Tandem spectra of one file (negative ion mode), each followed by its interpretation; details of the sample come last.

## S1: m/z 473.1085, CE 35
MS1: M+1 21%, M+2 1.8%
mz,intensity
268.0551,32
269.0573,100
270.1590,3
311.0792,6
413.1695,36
The ion is C23H21O11-. This scan alone may not settle the call. Much of the strong signal is not assigned to this ion. Eluted at 50.5 min.

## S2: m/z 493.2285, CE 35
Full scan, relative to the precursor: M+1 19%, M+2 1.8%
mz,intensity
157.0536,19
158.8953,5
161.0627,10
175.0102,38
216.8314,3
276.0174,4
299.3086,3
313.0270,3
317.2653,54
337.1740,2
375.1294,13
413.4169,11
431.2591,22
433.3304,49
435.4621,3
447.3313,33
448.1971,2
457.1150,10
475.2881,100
Best ion formula, uncertain: C22H37O12-. This scan alone may not settle the call. Much of the strong signal is not assigned to this ion. Eluted at 50.5 min.

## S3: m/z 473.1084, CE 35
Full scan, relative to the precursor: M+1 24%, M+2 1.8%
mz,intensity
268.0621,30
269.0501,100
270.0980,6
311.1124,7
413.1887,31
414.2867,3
The ion is C23H21O11-. This scan alone may not settle the call. Eluted at 50.5 min.

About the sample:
Listed for the study as a whole: Petroselinum crispum, blank sample
Mass spectrometer: LTQ-FT (Thermo Fisher Scientific)
Sample: cultivar: Paramount; treatment: cultivation shelf grown; tissue: root
Project: LC-MS analysis of parsley
